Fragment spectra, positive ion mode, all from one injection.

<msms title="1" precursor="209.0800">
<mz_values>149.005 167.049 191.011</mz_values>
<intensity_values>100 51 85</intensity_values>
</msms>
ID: Best ion formula, uncertain: C11H13O4+. A better scan would help confirm this. Some main peaks are unassigned, so the spectrum may be mixed. Observed at 30.8 min.

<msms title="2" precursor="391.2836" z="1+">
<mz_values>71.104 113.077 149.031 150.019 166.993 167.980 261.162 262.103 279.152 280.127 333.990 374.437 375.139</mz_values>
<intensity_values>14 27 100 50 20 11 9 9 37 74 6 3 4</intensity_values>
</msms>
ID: The ion is C24H39O4+. A better scan would help confirm this. Some main peaks are unassigned, so the spectrum may be mixed. Observed at 31.0 min.

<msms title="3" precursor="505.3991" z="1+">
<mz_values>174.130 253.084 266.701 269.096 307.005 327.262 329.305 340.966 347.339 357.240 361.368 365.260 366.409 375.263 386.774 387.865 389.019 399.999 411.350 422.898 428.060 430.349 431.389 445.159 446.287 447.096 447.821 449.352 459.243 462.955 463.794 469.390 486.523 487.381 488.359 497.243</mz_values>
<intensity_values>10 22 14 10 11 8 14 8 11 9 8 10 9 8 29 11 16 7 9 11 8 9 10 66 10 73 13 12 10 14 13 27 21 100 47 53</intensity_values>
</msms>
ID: Best ion formula, uncertain: C30H53N2O4+. A better scan would help confirm this. Observed at 31.2 min.

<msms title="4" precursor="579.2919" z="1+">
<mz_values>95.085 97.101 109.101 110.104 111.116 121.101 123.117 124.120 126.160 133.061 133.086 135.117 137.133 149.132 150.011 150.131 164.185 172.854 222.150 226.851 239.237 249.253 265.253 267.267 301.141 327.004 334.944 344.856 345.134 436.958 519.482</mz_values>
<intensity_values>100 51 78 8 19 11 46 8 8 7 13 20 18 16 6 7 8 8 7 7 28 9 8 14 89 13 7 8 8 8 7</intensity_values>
<label>"C7H11+" "C7H13+" "C8H13+" "" "C8H15+" "C9H13+" "C9H15+" "" "" "C7H10NaO+" "" "C10H15+" "C10H17+" "C11H17+" "" "" "" "" "" "" "C16H31O+" "" "C18H33O+" "" "C16H22NaO4+" "" "" "" "C19H21O6+" "" ""</label>
</msms>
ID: Best ion formula, uncertain: C32H44NaO8+. This ion alone may not settle the call. (p = 0.51). Observed at 31.2 min.

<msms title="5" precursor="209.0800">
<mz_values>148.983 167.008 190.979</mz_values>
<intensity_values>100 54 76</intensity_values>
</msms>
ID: Best ion formula, uncertain: C11H13O4+. A better scan would help confirm this. Some main peaks are unassigned, so the spectrum may be mixed. Observed at 31.7 min.

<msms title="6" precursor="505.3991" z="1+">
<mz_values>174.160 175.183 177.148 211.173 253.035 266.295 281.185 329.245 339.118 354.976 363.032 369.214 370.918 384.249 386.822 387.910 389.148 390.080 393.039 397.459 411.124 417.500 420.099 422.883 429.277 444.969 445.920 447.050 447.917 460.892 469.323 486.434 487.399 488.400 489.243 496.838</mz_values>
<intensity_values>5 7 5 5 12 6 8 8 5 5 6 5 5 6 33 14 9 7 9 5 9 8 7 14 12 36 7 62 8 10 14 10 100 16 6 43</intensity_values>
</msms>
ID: Best ion formula, uncertain: C30H53N2O4+. A better scan would help confirm this. Some main peaks are unassigned, so the spectrum may be mixed. Observed at 32.6 min.

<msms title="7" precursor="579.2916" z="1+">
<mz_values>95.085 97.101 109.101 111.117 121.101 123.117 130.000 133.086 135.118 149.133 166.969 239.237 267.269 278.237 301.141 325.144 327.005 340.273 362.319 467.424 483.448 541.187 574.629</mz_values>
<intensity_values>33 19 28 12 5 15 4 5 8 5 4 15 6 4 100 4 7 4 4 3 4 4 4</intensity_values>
<label>"C7H11+" "C7H13+" "C8H13+" "C8H15+" "C9H13+" "C9H15+" "" "" "" "C11H17+" "" "C16H31O+" "C18H35O+" "" "C16H22NaO4+" "" "" "" "" "" "" "" ""</label>
</msms>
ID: Best ion formula, uncertain: C32H44NaO8+. (p = 0.59). Observed at 32.6 min.

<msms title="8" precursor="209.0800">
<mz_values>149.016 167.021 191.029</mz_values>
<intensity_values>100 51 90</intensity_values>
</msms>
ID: Best ion formula, uncertain: C11H13O4+. A better scan would help confirm this. Some main peaks are unassigned, so the spectrum may be mixed. Observed at 32.7 min.

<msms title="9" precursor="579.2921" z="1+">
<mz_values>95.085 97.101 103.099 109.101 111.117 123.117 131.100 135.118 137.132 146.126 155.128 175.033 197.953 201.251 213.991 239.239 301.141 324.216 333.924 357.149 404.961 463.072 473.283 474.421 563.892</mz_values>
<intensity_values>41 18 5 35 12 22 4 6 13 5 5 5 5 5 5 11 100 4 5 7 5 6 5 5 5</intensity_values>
<label>"C7H11+" "C7H13+" "" "C8H13+" "C8H15+" "C9H15+" "" "" "C10H17+" "" "" "" "" "" "" "" "C16H22NaO4+" "" "" "" "" "" "" "" ""</label>
</msms>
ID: Best ion formula, uncertain: C32H44NaO8+. (p = 0.59). Observed at 33.1 min.

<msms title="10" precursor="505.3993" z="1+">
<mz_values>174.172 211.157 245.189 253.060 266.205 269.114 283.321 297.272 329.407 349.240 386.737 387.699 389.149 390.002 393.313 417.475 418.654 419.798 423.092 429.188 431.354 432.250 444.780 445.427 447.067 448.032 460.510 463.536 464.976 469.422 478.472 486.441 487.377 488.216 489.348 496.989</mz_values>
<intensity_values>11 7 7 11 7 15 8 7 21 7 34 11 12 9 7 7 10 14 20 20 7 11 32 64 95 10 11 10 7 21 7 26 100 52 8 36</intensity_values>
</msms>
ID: Best ion formula, uncertain: C30H53N2O4+. A better scan would help confirm this. Some main peaks are unassigned, so the spectrum may be mixed. Observed at 33.3 min.

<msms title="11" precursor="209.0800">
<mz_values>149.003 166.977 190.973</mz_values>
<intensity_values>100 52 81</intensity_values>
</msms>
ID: Best ion formula, uncertain: C11H13O4+. A better scan would help confirm this. Some main peaks are unassigned, so the spectrum may be mixed. Observed at 33.4 min.

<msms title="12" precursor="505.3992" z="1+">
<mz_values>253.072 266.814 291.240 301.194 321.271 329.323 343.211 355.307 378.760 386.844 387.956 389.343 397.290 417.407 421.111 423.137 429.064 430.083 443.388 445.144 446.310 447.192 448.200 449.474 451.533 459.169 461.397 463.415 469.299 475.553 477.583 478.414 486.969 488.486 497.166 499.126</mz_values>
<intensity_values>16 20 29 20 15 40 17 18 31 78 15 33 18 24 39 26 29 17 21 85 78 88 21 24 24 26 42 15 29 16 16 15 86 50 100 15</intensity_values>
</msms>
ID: Best ion formula, uncertain: C30H53N2O4+. A better scan would help confirm this. Observed at 34.0 min.

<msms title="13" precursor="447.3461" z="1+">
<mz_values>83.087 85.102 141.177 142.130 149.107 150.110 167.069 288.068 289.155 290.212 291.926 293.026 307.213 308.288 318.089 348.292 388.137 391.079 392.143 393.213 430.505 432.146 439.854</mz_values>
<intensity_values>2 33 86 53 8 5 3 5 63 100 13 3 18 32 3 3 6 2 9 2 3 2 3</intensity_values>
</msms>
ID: Best ion formula, uncertain: C28H47O4+. Some main peaks are unassigned, so the spectrum may be mixed. Observed at 34.0 min.

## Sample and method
Instrument: LTQ Velos ETD
Method: LC-MS/MS lipidomics, positive mode
Run type: pooled QC
Project: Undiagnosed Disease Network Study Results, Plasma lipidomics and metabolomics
